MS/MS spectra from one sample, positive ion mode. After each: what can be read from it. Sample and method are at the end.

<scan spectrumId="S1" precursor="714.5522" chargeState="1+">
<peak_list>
  <Peak mz="79.055" RelativeIntensity="2"/>
  <Peak mz="95.086" RelativeIntensity="3"/>
  <Peak mz="119.086" RelativeIntensity="2"/>
  <Peak mz="121.101" RelativeIntensity="4"/>
  <Peak mz="133.101" RelativeIntensity="2"/>
  <Peak mz="135.117" RelativeIntensity="3"/>
  <Peak mz="233.226" RelativeIntensity="4" ann="C17H29+"/>
  <Peak mz="245.225" RelativeIntensity="4"/>
  <Peak mz="250.252" RelativeIntensity="6"/>
  <Peak mz="262.252" RelativeIntensity="100" ann="C18H32N+"/>
  <Peak mz="272.257" RelativeIntensity="6"/>
  <Peak mz="280.263" RelativeIntensity="8"/>
  <Peak mz="504.473" RelativeIntensity="3"/>
  <Peak mz="516.476" RelativeIntensity="20" ann="C34H62NO2+ loss of C6H14O7"/>
  <Peak mz="518.495" RelativeIntensity="4" ann="C34H64NO2+ loss of C6H12O7"/>
  <Peak mz="534.487" RelativeIntensity="11" ann="C34H64NO3+ loss of C6H12O6"/>
  <Peak mz="573.489" RelativeIntensity="8" ann="C37H65O4+ loss of C3H11NO5"/>
  <Peak mz="696.537" RelativeIntensity="2"/>
</peak_list>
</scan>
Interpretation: A weak lead: HexCer 34:2;O3, C40H75NO9, [M+H]+. (p = 0.63). RT 7.7 min.

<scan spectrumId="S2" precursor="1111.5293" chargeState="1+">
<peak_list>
  <Peak mz="86.971" RelativeIntensity="2"/>
  <Peak mz="343.064" RelativeIntensity="6" ann="C12H16NaO10+"/>
  <Peak mz="365.105" RelativeIntensity="90" ann="C12H22NaO11+"/>
  <Peak mz="365.149" RelativeIntensity="4"/>
  <Peak mz="523.125" RelativeIntensity="2"/>
  <Peak mz="538.563" RelativeIntensity="2"/>
  <Peak mz="680.120" RelativeIntensity="2"/>
  <Peak mz="685.179" RelativeIntensity="100" ann="C24H38NaO21+"/>
  <Peak mz="976.287" RelativeIntensity="2"/>
  <Peak mz="1111.527" RelativeIntensity="88" ann="precursor"/>
</peak_list>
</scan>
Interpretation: Best ion formula, uncertain: C53H84NaO23+. (p = 0.54). RT 7.5 min.
Ranked candidates for C53H84O23 [M+Na]+: Kalopanax-Saponin F, CC1(C)CCC2(C(=O)OC3OC(CO)C(O)C(O)C3O)CCC3(C)C(=CCC4C5(C)CCC(OC6OC(C(=O)O)C(O)C(OC7OC(CO)C(O)C(O)C7O)C6OC6OCC(O)C(O)C6O)C(C)(C)C5CCC43C)C2C1 0.06 | Stipuleanoside r2, CC1(C)CCC2(C(=O)OC3OC(CO)C(O)C(O)C3O)CCC3(C)C(=CCC4C5(C)CCC(OC6OC(C(=O)O)C(OC7OC(CO)C(O)C7O)C(OC7OC(CO)C(O)C(O)C7O)C6O)C(C)(C)C5CCC43C)C2C1 0.05 | CC1(C)CCC2(C(=O)OC3OC(CO)C(O)C(O)C3O)CCC3(C)C(=CCC4C5(C)CCC(OC6OC(C(=O)O)C(O)C(OC7OCC(O)C(O)C7O)C6OC6OC(CO)C(O)C(O)C6O)C(C)(C)C5CCC43C)C2C1 0.04 | none of these 0.85

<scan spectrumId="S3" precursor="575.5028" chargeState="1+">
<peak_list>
  <Peak mz="55.055" RelativeIntensity="6" ann="C4H7+"/>
  <Peak mz="57.071" RelativeIntensity="20" ann="C4H9+"/>
  <Peak mz="67.055" RelativeIntensity="17" ann="C5H7+"/>
  <Peak mz="69.071" RelativeIntensity="12" ann="C5H9+"/>
  <Peak mz="71.086" RelativeIntensity="18" ann="C5H11+"/>
  <Peak mz="81.070" RelativeIntensity="26" ann="C6H9+"/>
  <Peak mz="83.086" RelativeIntensity="21" ann="C6H11+"/>
  <Peak mz="85.102" RelativeIntensity="12" ann="C6H13+"/>
  <Peak mz="93.070" RelativeIntensity="9" ann="C7H9+"/>
  <Peak mz="95.086" RelativeIntensity="32" ann="C7H11+"/>
  <Peak mz="97.102" RelativeIntensity="11" ann="C7H13+"/>
  <Peak mz="107.086" RelativeIntensity="6" ann="C8H11+"/>
  <Peak mz="109.101" RelativeIntensity="21" ann="C8H13+"/>
  <Peak mz="121.101" RelativeIntensity="10" ann="C9H13+"/>
  <Peak mz="123.117" RelativeIntensity="13" ann="C9H15+"/>
  <Peak mz="135.117" RelativeIntensity="7" ann="C10H15+"/>
  <Peak mz="263.237" RelativeIntensity="7" ann="C18H31O+"/>
  <Peak mz="575.502" RelativeIntensity="100" ann="precursor"/>
</peak_list>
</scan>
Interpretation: Likely formula C37H68O5 ([M+H-H2O]+, ion C37H67O4+). (p = 0.75). RT 7.3 min.

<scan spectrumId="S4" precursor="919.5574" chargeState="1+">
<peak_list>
  <Peak mz="97.101" RelativeIntensity="3"/>
  <Peak mz="221.058" RelativeIntensity="3"/>
  <Peak mz="337.758" RelativeIntensity="4"/>
  <Peak mz="581.240" RelativeIntensity="86" ann="C33H33N4O6+"/>
  <Peak mz="595.254" RelativeIntensity="4" ann="C34H35N4O6+"/>
  <Peak mz="605.237" RelativeIntensity="14"/>
  <Peak mz="609.234" RelativeIntensity="7" ann="C34H33N4O7+"/>
  <Peak mz="623.249" RelativeIntensity="17" ann="C35H35N4O7+"/>
  <Peak mz="640.250" RelativeIntensity="24"/>
  <Peak mz="641.260" RelativeIntensity="100" ann="C35H37N4O8+"/>
  <Peak mz="642.934" RelativeIntensity="4"/>
  <Peak mz="745.686" RelativeIntensity="3"/>
  <Peak mz="745.814" RelativeIntensity="6"/>
  <Peak mz="795.637" RelativeIntensity="4"/>
  <Peak mz="891.563" RelativeIntensity="8" ann="C54H75N4O7+ loss of CO"/>
  <Peak mz="919.562" RelativeIntensity="23" ann="precursor"/>
</peak_list>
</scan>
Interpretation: Likely formula C55H74N4O8 ([M+H]+, ion C55H75N4O8+). Likely class: Tetrapyrroles and derivatives. (p = 0.82). RT 7.6 min.
Ranked candidates for C55H74N4O8 [M+H]+: CCC1=C(C=O)c2cc3[nH]c(cc4nc(c5c6[nH]c(cc1n2)c(C)c6C(=O)C5C(=O)OC)C(CCC(=O)OCC=C(C)CCCC(C)CCCC(C)CCCC(C)C)C4C)c(C)c3C(O)CO (in silico) 0.12 | CCC1=C(C)C2=CC3=NC(=C(C)C3=C(C)O)C=C3NC(=C4C5=NC(=CC1=N2)C(C)=C5C(=O)OC4(O)C(=O)OC)C(CCC(=O)OCC=C(C)CCCC(C)CCCC(C)CCCC(C)C)C3C 0.06 | none of these 0.82

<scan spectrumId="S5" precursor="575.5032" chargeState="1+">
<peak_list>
  <Peak mz="57.071" RelativeIntensity="24" ann="C4H9+"/>
  <Peak mz="67.055" RelativeIntensity="17" ann="C5H7+"/>
  <Peak mz="69.070" RelativeIntensity="16" ann="C5H9+"/>
  <Peak mz="71.086" RelativeIntensity="18" ann="C5H11+"/>
  <Peak mz="81.070" RelativeIntensity="30" ann="C6H9+"/>
  <Peak mz="83.086" RelativeIntensity="24" ann="C6H11+"/>
  <Peak mz="85.102" RelativeIntensity="14" ann="C6H13+"/>
  <Peak mz="93.070" RelativeIntensity="7" ann="C7H9+"/>
  <Peak mz="95.086" RelativeIntensity="39" ann="C7H11+"/>
  <Peak mz="97.102" RelativeIntensity="17" ann="C7H13+"/>
  <Peak mz="107.086" RelativeIntensity="7" ann="C8H11+"/>
  <Peak mz="109.101" RelativeIntensity="26" ann="C8H13+"/>
  <Peak mz="121.101" RelativeIntensity="9" ann="C9H13+"/>
  <Peak mz="123.117" RelativeIntensity="12" ann="C9H15+"/>
  <Peak mz="137.133" RelativeIntensity="6" ann="C10H17+"/>
  <Peak mz="239.237" RelativeIntensity="11" ann="C16H31O+"/>
  <Peak mz="263.237" RelativeIntensity="8" ann="C18H31O+"/>
  <Peak mz="575.502" RelativeIntensity="100" ann="precursor"/>
</peak_list>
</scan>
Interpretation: Likely formula C37H68O5 ([M+H-H2O]+, ion C37H67O4+). (p = 0.76). RT 7.5 min.

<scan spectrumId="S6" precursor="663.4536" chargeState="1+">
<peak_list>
  <Peak mz="70.980" RelativeIntensity="4"/>
  <Peak mz="119.084" RelativeIntensity="4"/>
  <Peak mz="145.050" RelativeIntensity="4"/>
  <Peak mz="243.228" RelativeIntensity="5"/>
  <Peak mz="337.792" RelativeIntensity="10"/>
  <Peak mz="337.833" RelativeIntensity="4"/>
  <Peak mz="416.767" RelativeIntensity="5"/>
  <Peak mz="439.203" RelativeIntensity="23" ann="C26H32O4P+"/>
  <Peak mz="495.266" RelativeIntensity="100" ann="C30H40O4P+ loss of C12H24"/>
  <Peak mz="551.327" RelativeIntensity="69" ann="C34H48O4P+ loss of C8H16"/>
  <Peak mz="607.391" RelativeIntensity="39" ann="C38H56O4P+ loss of C4H8"/>
  <Peak mz="663.452" RelativeIntensity="6" ann="precursor"/>
</peak_list>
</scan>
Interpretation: [M+H]+ of C42H63O4P, probably Tris(2,4-di-tert-butylphenyl)phosphate, CC(C)(C)c1ccc(OP(=O)(Oc2ccc(C(C)(C)C)cc2C(C)(C)C)Oc2ccc(C(C)(C)C)cc2C(C)(C)C)c(C(C)(C)C)c1. Likely class: Organic phosphoric acids and derivatives. (p = 0.79). RT 7.5 min.
Ranked candidates for C42H63O4P [M+H]+: Tris(2,4-di-tert-butylphenyl)phosphate, CC(C)(C)c1ccc(OP(=O)(Oc2ccc(C(C)(C)C)cc2C(C)(C)C)Oc2ccc(C(C)(C)C)cc2C(C)(C)C)c(C(C)(C)C)c1 0.79 | tris(3,5-ditert-butylphenyl) phosphate, CC(C)(C)c1cc(OP(=O)(Oc2cc(C(C)(C)C)cc(C(C)(C)C)c2)Oc2cc(C(C)(C)C)cc(C(C)(C)C)c2)cc(C(C)(C)C)c1 0.04 | none of these 0.17

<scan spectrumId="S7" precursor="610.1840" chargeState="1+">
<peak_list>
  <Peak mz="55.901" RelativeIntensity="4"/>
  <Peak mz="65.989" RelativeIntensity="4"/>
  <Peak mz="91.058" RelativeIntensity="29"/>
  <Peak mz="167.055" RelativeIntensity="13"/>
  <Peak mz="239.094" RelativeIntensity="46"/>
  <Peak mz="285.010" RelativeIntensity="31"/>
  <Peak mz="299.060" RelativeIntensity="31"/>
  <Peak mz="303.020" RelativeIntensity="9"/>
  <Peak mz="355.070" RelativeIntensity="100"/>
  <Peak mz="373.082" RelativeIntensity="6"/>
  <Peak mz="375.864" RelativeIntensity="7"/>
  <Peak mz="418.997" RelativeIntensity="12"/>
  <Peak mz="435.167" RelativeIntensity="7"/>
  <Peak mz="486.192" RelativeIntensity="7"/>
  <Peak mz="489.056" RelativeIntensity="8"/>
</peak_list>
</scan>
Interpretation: Reads as siloxane background ion. (p = 0.95). RT 7.5 min.

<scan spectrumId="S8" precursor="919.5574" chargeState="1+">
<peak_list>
  <Peak mz="69.070" RelativeIntensity="2"/>
  <Peak mz="385.101" RelativeIntensity="2"/>
  <Peak mz="431.119" RelativeIntensity="1"/>
  <Peak mz="553.241" RelativeIntensity="2"/>
  <Peak mz="563.225" RelativeIntensity="4"/>
  <Peak mz="580.223" RelativeIntensity="2"/>
  <Peak mz="581.239" RelativeIntensity="94" ann="C33H33N4O6+"/>
  <Peak mz="595.255" RelativeIntensity="5" ann="C34H35N4O6+"/>
  <Peak mz="602.524" RelativeIntensity="1"/>
  <Peak mz="605.240" RelativeIntensity="15" ann="C35H33N4O6+"/>
  <Peak mz="609.236" RelativeIntensity="8"/>
  <Peak mz="613.265" RelativeIntensity="5" ann="C34H37N4O7+"/>
  <Peak mz="623.248" RelativeIntensity="11"/>
  <Peak mz="639.247" RelativeIntensity="1"/>
  <Peak mz="640.252" RelativeIntensity="25" ann="C35H36N4O8+•"/>
  <Peak mz="641.260" RelativeIntensity="100" ann="C35H37N4O8+"/>
  <Peak mz="891.564" RelativeIntensity="7" ann="C54H75N4O7+ loss of CO"/>
  <Peak mz="919.555" RelativeIntensity="25" ann="precursor"/>
</peak_list>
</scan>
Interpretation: Likely formula C55H74N4O8 ([M+H]+, ion C55H75N4O8+). Likely class: Tetrapyrroles and derivatives. (p = 0.82). RT 7.7 min.
Ranked candidates for C55H74N4O8 [M+H]+: CCC1=C(C=O)c2cc3[nH]c(cc4nc(c5c6[nH]c(cc1n2)c(C)c6C(=O)C5C(=O)OC)C(CCC(=O)OCC=C(C)CCCC(C)CCCC(C)CCCC(C)C)C4C)c(C)c3C(O)CO (in silico) 0.12 | CCC1=C(C)C2=CC3=NC(=C(C)C3=C(C)O)C=C3NC(=C4C5=NC(=CC1=N2)C(C)=C5C(=O)OC4(O)C(=O)OC)C(CCC(=O)OCC=C(C)CCCC(C)CCCC(C)CCCC(C)C)C3C 0.06 | none of these 0.82

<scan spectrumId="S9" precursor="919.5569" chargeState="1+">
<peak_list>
  <Peak mz="69.070" RelativeIntensity="1"/>
  <Peak mz="339.096" RelativeIntensity="2"/>
  <Peak mz="402.868" RelativeIntensity="1"/>
  <Peak mz="553.245" RelativeIntensity="2"/>
  <Peak mz="563.227" RelativeIntensity="4"/>
  <Peak mz="581.238" RelativeIntensity="98" ann="C33H33N4O6+"/>
  <Peak mz="591.222" RelativeIntensity="2"/>
  <Peak mz="595.256" RelativeIntensity="5" ann="C34H35N4O6+"/>
  <Peak mz="604.230" RelativeIntensity="2"/>
  <Peak mz="605.238" RelativeIntensity="20" ann="C35H33N4O6+"/>
  <Peak mz="609.232" RelativeIntensity="7"/>
  <Peak mz="613.264" RelativeIntensity="5" ann="C34H37N4O7+"/>
  <Peak mz="622.234" RelativeIntensity="1"/>
  <Peak mz="623.252" RelativeIntensity="9"/>
  <Peak mz="640.250" RelativeIntensity="21"/>
  <Peak mz="641.260" RelativeIntensity="100" ann="C35H37N4O8+"/>
  <Peak mz="891.562" RelativeIntensity="6" ann="C54H75N4O7+ loss of CO"/>
  <Peak mz="919.557" RelativeIntensity="22" ann="precursor"/>
</peak_list>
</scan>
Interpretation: Likely formula C55H74N4O8 ([M+H]+, ion C55H75N4O8+). Likely class: Tetrapyrroles and derivatives. (p = 0.82). RT 7.7 min.
Ranked candidates for C55H74N4O8 [M+H]+: CCC1=C(C=O)c2cc3[nH]c(cc4nc(c5c6[nH]c(cc1n2)c(C)c6C(=O)C5C(=O)OC)C(CCC(=O)OCC=C(C)CCCC(C)CCCC(C)CCCC(C)C)C4C)c(C)c3C(O)CO (in silico) 0.12 | CCC1=C(C)C2=CC3=NC(=C(C)C3=C(C)O)C=C3NC(=C4C5=NC(=CC1=N2)C(C)=C5C(=O)OC4(O)C(=O)OC)C(CCC(=O)OCC=C(C)CCCC(C)CCCC(C)CCCC(C)C)C3C 0.06 | none of these 0.82

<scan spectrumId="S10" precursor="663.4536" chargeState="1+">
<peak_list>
  <Peak mz="59.903" RelativeIntensity="4"/>
  <Peak mz="61.083" RelativeIntensity="4"/>
  <Peak mz="65.953" RelativeIntensity="4"/>
  <Peak mz="106.008" RelativeIntensity="4"/>
  <Peak mz="153.014" RelativeIntensity="4"/>
  <Peak mz="158.091" RelativeIntensity="4"/>
  <Peak mz="337.748" RelativeIntensity="7"/>
  <Peak mz="337.784" RelativeIntensity="8"/>
  <Peak mz="439.203" RelativeIntensity="25" ann="C26H32O4P+"/>
  <Peak mz="460.516" RelativeIntensity="4"/>
  <Peak mz="466.016" RelativeIntensity="5"/>
  <Peak mz="495.265" RelativeIntensity="100" ann="C30H40O4P+ loss of C12H24"/>
  <Peak mz="551.327" RelativeIntensity="59" ann="C34H48O4P+ loss of C8H16"/>
  <Peak mz="580.725" RelativeIntensity="5"/>
  <Peak mz="607.391" RelativeIntensity="30" ann="C38H56O4P+ loss of C4H8"/>
  <Peak mz="663.453" RelativeIntensity="7" ann="precursor"/>
</peak_list>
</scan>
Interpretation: [M+H]+ of C42H63O4P, probably Tris(2,4-di-tert-butylphenyl)phosphate, CC(C)(C)c1ccc(OP(=O)(Oc2ccc(C(C)(C)C)cc2C(C)(C)C)Oc2ccc(C(C)(C)C)cc2C(C)(C)C)c(C(C)(C)C)c1. Likely class: Organic phosphoric acids and derivatives. (p = 0.78). RT 7.6 min.
Ranked candidates for C42H63O4P [M+H]+: Tris(2,4-di-tert-butylphenyl)phosphate, CC(C)(C)c1ccc(OP(=O)(Oc2ccc(C(C)(C)C)cc2C(C)(C)C)Oc2ccc(C(C)(C)C)cc2C(C)(C)C)c(C(C)(C)C)c1 0.78 | tris(3,5-ditert-butylphenyl) phosphate, CC(C)(C)c1cc(OP(=O)(Oc2cc(C(C)(C)C)cc(C(C)(C)C)c2)Oc2cc(C(C)(C)C)cc(C(C)(C)C)c2)cc(C(C)(C)C)c1 0.04 | none of these 0.18

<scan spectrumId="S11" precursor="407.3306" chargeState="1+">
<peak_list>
  <Peak mz="95.086" RelativeIntensity="9" ann="C7H11+"/>
  <Peak mz="123.117" RelativeIntensity="5" ann="C9H15+"/>
  <Peak mz="133.101" RelativeIntensity="8" ann="C10H13+"/>
  <Peak mz="147.117" RelativeIntensity="6" ann="C11H15+"/>
  <Peak mz="159.117" RelativeIntensity="4" ann="C12H15+"/>
  <Peak mz="173.133" RelativeIntensity="6" ann="C13H17+"/>
  <Peak mz="191.178" RelativeIntensity="6"/>
  <Peak mz="203.143" RelativeIntensity="13" ann="C14H19O+"/>
  <Peak mz="203.179" RelativeIntensity="7" ann="C15H23+"/>
  <Peak mz="217.159" RelativeIntensity="15" ann="C15H21O+ loss of C14H22"/>
  <Peak mz="217.196" RelativeIntensity="5" ann="C16H25+ loss of C13H18O"/>
  <Peak mz="269.191" RelativeIntensity="5" ann="C19H25O+ loss of C10H18"/>
  <Peak mz="407.330" RelativeIntensity="100" ann="precursor"/>
</peak_list>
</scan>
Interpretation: Best ion formula, uncertain: C29H43O+. Possibly formed in the source. (p = 0.80). RT 7.3 min.

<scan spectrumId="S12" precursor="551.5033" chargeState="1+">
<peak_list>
  <Peak mz="57.071" RelativeIntensity="50" ann="C4H9+"/>
  <Peak mz="67.055" RelativeIntensity="6" ann="C5H7+"/>
  <Peak mz="69.071" RelativeIntensity="12" ann="C5H9+"/>
  <Peak mz="71.086" RelativeIntensity="40" ann="C5H11+"/>
  <Peak mz="81.071" RelativeIntensity="17" ann="C6H9+"/>
  <Peak mz="83.086" RelativeIntensity="24" ann="C6H11+"/>
  <Peak mz="85.102" RelativeIntensity="23" ann="C6H13+"/>
  <Peak mz="95.086" RelativeIntensity="37" ann="C7H11+"/>
  <Peak mz="97.102" RelativeIntensity="13" ann="C7H13+"/>
  <Peak mz="109.102" RelativeIntensity="15" ann="C8H13+"/>
  <Peak mz="123.117" RelativeIntensity="9" ann="C9H15+"/>
  <Peak mz="151.018" RelativeIntensity="6"/>
  <Peak mz="227.948" RelativeIntensity="6"/>
  <Peak mz="239.237" RelativeIntensity="15" ann="C16H31O+"/>
  <Peak mz="335.655" RelativeIntensity="6"/>
  <Peak mz="551.504" RelativeIntensity="100" ann="precursor"/>
</peak_list>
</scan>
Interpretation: Best ion formula, uncertain: C35H67O4+. RT 7.5 min.

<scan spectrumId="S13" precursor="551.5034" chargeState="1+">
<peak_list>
  <Peak mz="57.071" RelativeIntensity="36" ann="C4H9+"/>
  <Peak mz="69.070" RelativeIntensity="10" ann="C5H9+"/>
  <Peak mz="71.086" RelativeIntensity="37" ann="C5H11+"/>
  <Peak mz="81.070" RelativeIntensity="22" ann="C6H9+"/>
  <Peak mz="83.086" RelativeIntensity="18" ann="C6H11+"/>
  <Peak mz="85.102" RelativeIntensity="31" ann="C6H13+"/>
  <Peak mz="95.086" RelativeIntensity="29" ann="C7H11+"/>
  <Peak mz="97.101" RelativeIntensity="11" ann="C7H13+"/>
  <Peak mz="109.101" RelativeIntensity="22" ann="C8H13+"/>
  <Peak mz="123.118" RelativeIntensity="7" ann="C9H15+"/>
  <Peak mz="239.236" RelativeIntensity="17" ann="C16H31O+"/>
  <Peak mz="285.291" RelativeIntensity="8"/>
  <Peak mz="300.245" RelativeIntensity="6" ann="C21H32O+•"/>
  <Peak mz="309.032" RelativeIntensity="6"/>
  <Peak mz="337.787" RelativeIntensity="16"/>
  <Peak mz="348.859" RelativeIntensity="6"/>
  <Peak mz="548.313" RelativeIntensity="6"/>
  <Peak mz="551.503" RelativeIntensity="100" ann="precursor"/>
</peak_list>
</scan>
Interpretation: Best ion formula, uncertain: C35H67O4+. RT 7.4 min.

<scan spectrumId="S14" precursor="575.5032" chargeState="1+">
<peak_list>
  <Peak mz="57.071" RelativeIntensity="26" ann="C4H9+"/>
  <Peak mz="67.055" RelativeIntensity="26" ann="C5H7+"/>
  <Peak mz="69.070" RelativeIntensity="19" ann="C5H9+"/>
  <Peak mz="71.086" RelativeIntensity="19" ann="C5H11+"/>
  <Peak mz="79.055" RelativeIntensity="6" ann="C6H7+"/>
  <Peak mz="81.070" RelativeIntensity="37" ann="C6H9+"/>
  <Peak mz="83.086" RelativeIntensity="27" ann="C6H11+"/>
  <Peak mz="85.102" RelativeIntensity="15" ann="C6H13+"/>
  <Peak mz="93.070" RelativeIntensity="8" ann="C7H9+"/>
  <Peak mz="95.086" RelativeIntensity="50" ann="C7H11+"/>
  <Peak mz="97.102" RelativeIntensity="19" ann="C7H13+"/>
  <Peak mz="109.101" RelativeIntensity="27" ann="C8H13+"/>
  <Peak mz="121.101" RelativeIntensity="8" ann="C9H13+"/>
  <Peak mz="123.117" RelativeIntensity="12" ann="C9H15+"/>
  <Peak mz="137.132" RelativeIntensity="7" ann="C10H17+"/>
  <Peak mz="239.236" RelativeIntensity="9"/>
  <Peak mz="263.238" RelativeIntensity="6" ann="C18H31O+"/>
  <Peak mz="575.503" RelativeIntensity="100" ann="precursor"/>
</peak_list>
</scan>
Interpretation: Likely formula C37H68O5 ([M+H-H2O]+, ion C37H67O4+). (p = 0.75). RT 7.6 min.

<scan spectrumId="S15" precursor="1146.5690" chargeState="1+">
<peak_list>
  <Peak mz="85.029" RelativeIntensity="5" ann="C4H5O2+"/>
  <Peak mz="91.040" RelativeIntensity="4"/>
  <Peak mz="97.029" RelativeIntensity="11" ann="C5H5O2+"/>
  <Peak mz="127.039" RelativeIntensity="12" ann="C6H7O3+"/>
  <Peak mz="141.018" RelativeIntensity="3"/>
  <Peak mz="145.050" RelativeIntensity="7" ann="C6H9O4+"/>
  <Peak mz="159.029" RelativeIntensity="3"/>
  <Peak mz="163.059" RelativeIntensity="12" ann="C6H11O5+"/>
  <Peak mz="178.880" RelativeIntensity="2"/>
  <Peak mz="187.060" RelativeIntensity="29" ann="C8H11O5+"/>
  <Peak mz="205.071" RelativeIntensity="16" ann="C8H13O6+"/>
  <Peak mz="389.320" RelativeIntensity="3"/>
  <Peak mz="407.330" RelativeIntensity="62" ann="C29H43O+"/>
  <Peak mz="425.341" RelativeIntensity="100" ann="C29H45O2+"/>
  <Peak mz="566.490" RelativeIntensity="2"/>
  <Peak mz="601.372" RelativeIntensity="10"/>
  <Peak mz="805.435" RelativeIntensity="20" ann="C43H65O14+"/>
  <Peak mz="838.143" RelativeIntensity="3"/>
</peak_list>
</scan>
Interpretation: Likely formula C55H84O24 ([M+NH4]+, ion C55H88NO24+). Likely class: Prenol lipids. A better scan would help confirm this. (p = 0.76). RT 7.2 min.

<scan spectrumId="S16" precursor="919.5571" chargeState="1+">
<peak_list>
  <Peak mz="83.040" RelativeIntensity="3"/>
  <Peak mz="367.094" RelativeIntensity="3"/>
  <Peak mz="462.668" RelativeIntensity="3"/>
  <Peak mz="513.886" RelativeIntensity="3"/>
  <Peak mz="557.374" RelativeIntensity="3"/>
  <Peak mz="563.227" RelativeIntensity="6"/>
  <Peak mz="581.238" RelativeIntensity="100" ann="C33H33N4O6+"/>
  <Peak mz="595.255" RelativeIntensity="6" ann="C34H35N4O6+"/>
  <Peak mz="605.238" RelativeIntensity="13" ann="C35H33N4O6+"/>
  <Peak mz="607.245" RelativeIntensity="4"/>
  <Peak mz="609.235" RelativeIntensity="10" ann="C34H33N4O7+"/>
  <Peak mz="613.263" RelativeIntensity="5"/>
  <Peak mz="623.248" RelativeIntensity="12"/>
  <Peak mz="640.251" RelativeIntensity="22" ann="C35H36N4O8+•"/>
  <Peak mz="641.259" RelativeIntensity="94" ann="C35H37N4O8+"/>
  <Peak mz="878.552" RelativeIntensity="4"/>
  <Peak mz="891.563" RelativeIntensity="4" ann="C54H75N4O7+ loss of CO"/>
  <Peak mz="919.547" RelativeIntensity="18"/>
</peak_list>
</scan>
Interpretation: Likely formula C55H74N4O8 ([M+H]+, ion C55H75N4O8+). (p = 0.82). RT 7.6 min.
Ranked candidates for C55H74N4O8 [M+H]+: CCC1=C(C=O)c2cc3[nH]c(cc4nc(c5c6[nH]c(cc1n2)c(C)c6C(=O)C5C(=O)OC)C(CCC(=O)OCC=C(C)CCCC(C)CCCC(C)CCCC(C)C)C4C)c(C)c3C(O)CO (in silico) 0.12 | CCC1=C(C)C2=CC3=NC(=C(C)C3=C(C)O)C=C3NC(=C4C5=NC(=CC1=N2)C(C)=C5C(=O)OC4(O)C(=O)OC)C(CCC(=O)OCC=C(C)CCCC(C)CCCC(C)CCCC(C)C)C3C 0.06 | none of these 0.82

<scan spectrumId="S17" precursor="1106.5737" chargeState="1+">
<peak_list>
  <Peak mz="85.029" RelativeIntensity="20" ann="C4H5O2+"/>
  <Peak mz="91.039" RelativeIntensity="23" ann="C3H7O3+"/>
  <Peak mz="97.029" RelativeIntensity="15" ann="C5H5O2+"/>
  <Peak mz="127.039" RelativeIntensity="28" ann="C6H7O3+"/>
  <Peak mz="141.018" RelativeIntensity="31" ann="C6H5O4+"/>
  <Peak mz="145.049" RelativeIntensity="41" ann="C6H9O4+"/>
  <Peak mz="159.028" RelativeIntensity="13" ann="C6H7O5+"/>
  <Peak mz="163.060" RelativeIntensity="100" ann="C6H11O5+"/>
  <Peak mz="191.906" RelativeIntensity="6"/>
  <Peak mz="202.003" RelativeIntensity="6"/>
  <Peak mz="321.080" RelativeIntensity="12"/>
  <Peak mz="324.753" RelativeIntensity="6"/>
  <Peak mz="339.092" RelativeIntensity="19" ann="C12H19O11+"/>
  <Peak mz="391.333" RelativeIntensity="7"/>
  <Peak mz="409.345" RelativeIntensity="23"/>
  <Peak mz="859.370" RelativeIntensity="6"/>
  <Peak mz="916.513" RelativeIntensity="6" ann="C42H78NO20+ loss of C11H10O3"/>
  <Peak mz="1038.135" RelativeIntensity="6"/>
</peak_list>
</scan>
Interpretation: [M+NH4]+ of C53H84O23; a weak lead is Stipuleanoside r2, CC1(C)CCC2(C(=O)OC3OC(CO)C(O)C(O)C3O)CCC3(C)C(=CCC4C5(C)CCC(OC6OC(C(=O)O)C(OC7OC(CO)C(O)C7O)C(OC7OC(CO)C(O)C(O)C7O)C6O)C(C)(C)C5CCC43C)C2C1 or something close to it. Likely class: Prenol lipids. (p = 0.53). RT 7.2 min.
Ranked candidates for C53H84O23 [M+NH4]+: Pseudo-ginsenoside-RI3, CC1(C)CCC2(C(=O)OC3OCC(O)C(O)C3O)CCC3(C)C(=CCC4C5(C)CCC(OC6OC(COC7OC(C(=O)O)C(O)C(O)C7OC7OC(CO)C(O)C(O)C7O)C(O)C(O)C6O)C(C)(C)C5CCC43C)C2C1 0.07 | Stipuleanoside r2, CC1(C)CCC2(C(=O)OC3OC(CO)C(O)C(O)C3O)CCC3(C)C(=CCC4C5(C)CCC(OC6OC(C(=O)O)C(OC7OC(CO)C(O)C7O)C(OC7OC(CO)C(O)C(O)C7O)C6O)C(C)(C)C5CCC43C)C2C1 0.03 | none of these 0.90

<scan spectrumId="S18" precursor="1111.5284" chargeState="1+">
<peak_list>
  <Peak mz="82.071" RelativeIntensity="1"/>
  <Peak mz="287.186" RelativeIntensity="1"/>
  <Peak mz="343.063" RelativeIntensity="6" ann="C12H16NaO10+"/>
  <Peak mz="365.105" RelativeIntensity="98" ann="C12H22NaO11+"/>
  <Peak mz="685.178" RelativeIntensity="100" ann="C24H38NaO21+"/>
  <Peak mz="738.459" RelativeIntensity="1"/>
  <Peak mz="1007.493" RelativeIntensity="2"/>
  <Peak mz="1111.527" RelativeIntensity="97" ann="precursor"/>
</peak_list>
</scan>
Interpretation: Best ion formula, uncertain: C53H84NaO23+. (p = 0.54). RT 7.2 min.
Ranked candidates for C53H84O23 [M+Na]+: Kalopanax-Saponin F, CC1(C)CCC2(C(=O)OC3OC(CO)C(O)C(O)C3O)CCC3(C)C(=CCC4C5(C)CCC(OC6OC(C(=O)O)C(O)C(OC7OC(CO)C(O)C(O)C7O)C6OC6OCC(O)C(O)C6O)C(C)(C)C5CCC43C)C2C1 0.06 | Stipuleanoside r2, CC1(C)CCC2(C(=O)OC3OC(CO)C(O)C(O)C3O)CCC3(C)C(=CCC4C5(C)CCC(OC6OC(C(=O)O)C(OC7OC(CO)C(O)C7O)C(OC7OC(CO)C(O)C(O)C7O)C6O)C(C)(C)C5CCC43C)C2C1 0.05 | CC1(C)CCC2(C(=O)OC3OC(CO)C(O)C(O)C3O)CCC3(C)C(=CCC4C5(C)CCC(OC6OC(C(=O)O)C(O)C(OC7OCC(O)C(O)C7O)C6OC6OC(CO)C(O)C(O)C6O)C(C)(C)C5CCC43C)C2C1 0.04 | none of these 0.85

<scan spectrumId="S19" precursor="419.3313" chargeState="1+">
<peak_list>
  <Peak mz="71.086" RelativeIntensity="14" ann="C5H11+"/>
  <Peak mz="95.086" RelativeIntensity="13" ann="C7H11+"/>
  <Peak mz="121.101" RelativeIntensity="7" ann="C9H13+"/>
  <Peak mz="123.117" RelativeIntensity="7" ann="C9H15+"/>
  <Peak mz="159.117" RelativeIntensity="9" ann="C12H15+"/>
  <Peak mz="175.148" RelativeIntensity="9" ann="C13H19+"/>
  <Peak mz="191.179" RelativeIntensity="8" ann="C14H23+"/>
  <Peak mz="197.133" RelativeIntensity="8" ann="C15H17+"/>
  <Peak mz="201.163" RelativeIntensity="7" ann="C15H21+"/>
  <Peak mz="211.148" RelativeIntensity="8" ann="C16H19+"/>
  <Peak mz="215.143" RelativeIntensity="10" ann="C15H19O+"/>
  <Peak mz="229.158" RelativeIntensity="12" ann="C16H21O+ loss of C14H22"/>
  <Peak mz="328.970" RelativeIntensity="7"/>
  <Peak mz="337.753" RelativeIntensity="7"/>
  <Peak mz="337.788" RelativeIntensity="14"/>
  <Peak mz="337.825" RelativeIntensity="8"/>
  <Peak mz="401.322" RelativeIntensity="8"/>
  <Peak mz="419.329" RelativeIntensity="100" ann="precursor"/>
</peak_list>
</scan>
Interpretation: Best ion formula, uncertain: C30H43O+. Another ion of the same compound would help confirm this. (p = 0.65). RT 7.4 min.

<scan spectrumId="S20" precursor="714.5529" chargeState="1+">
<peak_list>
  <Peak mz="67.055" RelativeIntensity="2"/>
  <Peak mz="81.070" RelativeIntensity="5" ann="C6H9+"/>
  <Peak mz="83.086" RelativeIntensity="2"/>
  <Peak mz="95.086" RelativeIntensity="3"/>
  <Peak mz="109.102" RelativeIntensity="2"/>
  <Peak mz="133.101" RelativeIntensity="2"/>
  <Peak mz="233.226" RelativeIntensity="5" ann="C17H29+"/>
  <Peak mz="245.226" RelativeIntensity="6" ann="C18H29+"/>
  <Peak mz="250.253" RelativeIntensity="7" ann="C17H32N+"/>
  <Peak mz="262.253" RelativeIntensity="100" ann="C18H32N+"/>
  <Peak mz="272.257" RelativeIntensity="7"/>
  <Peak mz="280.265" RelativeIntensity="10"/>
  <Peak mz="504.478" RelativeIntensity="5" ann="C33H62NO2+"/>
  <Peak mz="516.476" RelativeIntensity="21"/>
  <Peak mz="518.494" RelativeIntensity="3"/>
  <Peak mz="534.486" RelativeIntensity="11"/>
  <Peak mz="573.488" RelativeIntensity="10" ann="C37H65O4+ loss of C3H11NO5"/>
  <Peak mz="599.506" RelativeIntensity="3"/>
</peak_list>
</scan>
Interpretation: A weak lead: HexCer 34:2;O3, C40H75NO9, [M+H]+. (p = 0.62). RT 7.6 min.

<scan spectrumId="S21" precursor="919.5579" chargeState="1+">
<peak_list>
  <Peak mz="231.163" RelativeIntensity="2"/>
  <Peak mz="255.137" RelativeIntensity="2"/>
  <Peak mz="563.228" RelativeIntensity="7" ann="C33H31N4O5+"/>
  <Peak mz="581.239" RelativeIntensity="98" ann="C33H33N4O6+"/>
  <Peak mz="595.252" RelativeIntensity="5"/>
  <Peak mz="605.241" RelativeIntensity="15" ann="C35H33N4O6+"/>
  <Peak mz="609.234" RelativeIntensity="10" ann="C34H33N4O7+"/>
  <Peak mz="613.260" RelativeIntensity="5"/>
  <Peak mz="623.249" RelativeIntensity="12" ann="C35H35N4O7+"/>
  <Peak mz="640.250" RelativeIntensity="23"/>
  <Peak mz="641.260" RelativeIntensity="100" ann="C35H37N4O8+"/>
  <Peak mz="891.554" RelativeIntensity="6"/>
  <Peak mz="919.552" RelativeIntensity="27" ann="precursor"/>
</peak_list>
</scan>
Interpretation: Likely formula C55H74N4O8 ([M+H]+, ion C55H75N4O8+). Likely class: Tetrapyrroles and derivatives. (p = 0.82). RT 7.7 min.
Ranked candidates for C55H74N4O8 [M+H]+: CCC1=C(C=O)c2cc3[nH]c(cc4nc(c5c6[nH]c(cc1n2)c(C)c6C(=O)C5C(=O)OC)C(CCC(=O)OCC=C(C)CCCC(C)CCCC(C)CCCC(C)C)C4C)c(C)c3C(O)CO (in silico) 0.12 | CCC1=C(C)C2=CC3=NC(=C(C)C3=C(C)O)C=C3NC(=C4C5=NC(=CC1=N2)C(C)=C5C(=O)OC4(O)C(=O)OC)C(CCC(=O)OCC=C(C)CCCC(C)CCCC(C)CCCC(C)C)C3C 0.06 | none of these 0.82

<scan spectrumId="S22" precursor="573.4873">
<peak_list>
  <Peak mz="81.070" RelativeIntensity="12" ann="C6H9+"/>
  <Peak mz="83.086" RelativeIntensity="6" ann="C6H11+"/>
  <Peak mz="85.102" RelativeIntensity="7" ann="C6H13+"/>
  <Peak mz="93.070" RelativeIntensity="9" ann="C7H9+"/>
  <Peak mz="95.086" RelativeIntensity="14" ann="C7H11+"/>
  <Peak mz="97.102" RelativeIntensity="7" ann="C7H13+"/>
  <Peak mz="105.070" RelativeIntensity="3" ann="C8H9+"/>
  <Peak mz="107.086" RelativeIntensity="6" ann="C8H11+"/>
  <Peak mz="109.101" RelativeIntensity="9" ann="C8H13+"/>
  <Peak mz="121.101" RelativeIntensity="8" ann="C9H13+"/>
  <Peak mz="123.117" RelativeIntensity="5" ann="C9H15+"/>
  <Peak mz="131.085" RelativeIntensity="3" ann="C10H11+"/>
  <Peak mz="135.117" RelativeIntensity="2" ann="C10H15+"/>
  <Peak mz="239.236" RelativeIntensity="7" ann="C16H31O+"/>
  <Peak mz="261.220" RelativeIntensity="4"/>
  <Peak mz="313.273" RelativeIntensity="3" ann="C19H37O3+"/>
  <Peak mz="439.842" RelativeIntensity="3"/>
  <Peak mz="573.487" RelativeIntensity="100" ann="precursor"/>
</peak_list>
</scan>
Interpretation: The ion is C37H65O4+. A better scan would help confirm this. (p = 0.96). RT 7.3 min.

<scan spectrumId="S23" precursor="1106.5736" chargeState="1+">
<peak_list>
  <Peak mz="85.029" RelativeIntensity="25" ann="C4H5O2+"/>
  <Peak mz="91.039" RelativeIntensity="19" ann="C3H7O3+"/>
  <Peak mz="97.029" RelativeIntensity="14" ann="C5H5O2+"/>
  <Peak mz="103.039" RelativeIntensity="3"/>
  <Peak mz="127.039" RelativeIntensity="28" ann="C6H7O3+"/>
  <Peak mz="141.018" RelativeIntensity="30" ann="C6H5O4+"/>
  <Peak mz="145.049" RelativeIntensity="48" ann="C6H9O4+"/>
  <Peak mz="159.029" RelativeIntensity="15" ann="C6H7O5+"/>
  <Peak mz="163.060" RelativeIntensity="100" ann="C6H11O5+"/>
  <Peak mz="177.040" RelativeIntensity="4" ann="C6H9O6+"/>
  <Peak mz="285.060" RelativeIntensity="3"/>
  <Peak mz="303.071" RelativeIntensity="4" ann="C12H15O9+"/>
  <Peak mz="321.081" RelativeIntensity="13" ann="C12H17O10+"/>
  <Peak mz="325.112" RelativeIntensity="3"/>
  <Peak mz="339.091" RelativeIntensity="17" ann="C12H19O11+"/>
  <Peak mz="391.335" RelativeIntensity="14" ann="C29H43+"/>
  <Peak mz="409.346" RelativeIntensity="32" ann="C29H45O+"/>
  <Peak mz="427.356" RelativeIntensity="3"/>
</peak_list>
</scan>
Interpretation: [M+NH4]+ of C53H84O23; a weak lead is Stipuleanoside r2, CC1(C)CCC2(C(=O)OC3OC(CO)C(O)C(O)C3O)CCC3(C)C(=CCC4C5(C)CCC(OC6OC(C(=O)O)C(OC7OC(CO)C(O)C7O)C(OC7OC(CO)C(O)C(O)C7O)C6O)C(C)(C)C5CCC43C)C2C1 or something close to it. Likely class: Prenol lipids. (p = 0.53). RT 7.2 min.
Ranked candidates for C53H84O23 [M+NH4]+: Pseudo-ginsenoside-RI3, CC1(C)CCC2(C(=O)OC3OCC(O)C(O)C3O)CCC3(C)C(=CCC4C5(C)CCC(OC6OC(COC7OC(C(=O)O)C(O)C(O)C7OC7OC(CO)C(O)C(O)C7O)C(O)C(O)C6O)C(C)(C)C5CCC43C)C2C1 0.07 | Stipuleanoside r2, CC1(C)CCC2(C(=O)OC3OC(CO)C(O)C(O)C3O)CCC3(C)C(=CCC4C5(C)CCC(OC6OC(C(=O)O)C(OC7OC(CO)C(O)C7O)C(OC7OC(CO)C(O)C(O)C7O)C6O)C(C)(C)C5CCC43C)C2C1 0.03 | none of these 0.90

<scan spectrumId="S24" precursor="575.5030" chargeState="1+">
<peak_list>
  <Peak mz="55.055" RelativeIntensity="10" ann="C4H7+"/>
  <Peak mz="57.071" RelativeIntensity="26" ann="C4H9+"/>
  <Peak mz="67.055" RelativeIntensity="22" ann="C5H7+"/>
  <Peak mz="69.071" RelativeIntensity="20" ann="C5H9+"/>
  <Peak mz="71.086" RelativeIntensity="19" ann="C5H11+"/>
  <Peak mz="81.070" RelativeIntensity="39" ann="C6H9+"/>
  <Peak mz="83.086" RelativeIntensity="26" ann="C6H11+"/>
  <Peak mz="85.102" RelativeIntensity="16" ann="C6H13+"/>
  <Peak mz="95.086" RelativeIntensity="46" ann="C7H11+"/>
  <Peak mz="97.102" RelativeIntensity="17" ann="C7H13+"/>
  <Peak mz="109.101" RelativeIntensity="30" ann="C8H13+"/>
  <Peak mz="121.101" RelativeIntensity="9" ann="C9H13+"/>
  <Peak mz="123.117" RelativeIntensity="16" ann="C9H15+"/>
  <Peak mz="135.117" RelativeIntensity="10" ann="C10H15+"/>
  <Peak mz="137.133" RelativeIntensity="10" ann="C10H17+"/>
  <Peak mz="239.237" RelativeIntensity="13" ann="C16H31O+"/>
  <Peak mz="337.781" RelativeIntensity="10"/>
  <Peak mz="575.502" RelativeIntensity="100" ann="precursor"/>
</peak_list>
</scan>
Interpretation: Likely formula C37H68O5 ([M+H-H2O]+, ion C37H67O4+). (p = 0.75). RT 7.3 min.

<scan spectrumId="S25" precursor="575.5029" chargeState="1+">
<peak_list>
  <Peak mz="55.055" RelativeIntensity="8" ann="C4H7+"/>
  <Peak mz="57.071" RelativeIntensity="25" ann="C4H9+"/>
  <Peak mz="67.055" RelativeIntensity="25" ann="C5H7+"/>
  <Peak mz="69.071" RelativeIntensity="18" ann="C5H9+"/>
  <Peak mz="71.086" RelativeIntensity="24" ann="C5H11+"/>
  <Peak mz="81.070" RelativeIntensity="41" ann="C6H9+"/>
  <Peak mz="83.086" RelativeIntensity="28" ann="C6H11+"/>
  <Peak mz="85.102" RelativeIntensity="12" ann="C6H13+"/>
  <Peak mz="93.070" RelativeIntensity="10" ann="C7H9+"/>
  <Peak mz="95.086" RelativeIntensity="44" ann="C7H11+"/>
  <Peak mz="97.101" RelativeIntensity="20" ann="C7H13+"/>
  <Peak mz="107.085" RelativeIntensity="7" ann="C8H11+"/>
  <Peak mz="109.101" RelativeIntensity="29" ann="C8H13+"/>
  <Peak mz="121.101" RelativeIntensity="7" ann="C9H13+"/>
  <Peak mz="123.117" RelativeIntensity="15" ann="C9H15+"/>
  <Peak mz="239.236" RelativeIntensity="11" ann="C16H31O+"/>
  <Peak mz="263.237" RelativeIntensity="9" ann="C18H31O+"/>
  <Peak mz="575.502" RelativeIntensity="100" ann="precursor"/>
</peak_list>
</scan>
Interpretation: Likely formula C37H68O5 ([M+H-H2O]+, ion C37H67O4+). (p = 0.75). RT 7.6 min.

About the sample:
Sample origin: Camellia japonica
Mass spectrometer: Orbitrap Fusion
Run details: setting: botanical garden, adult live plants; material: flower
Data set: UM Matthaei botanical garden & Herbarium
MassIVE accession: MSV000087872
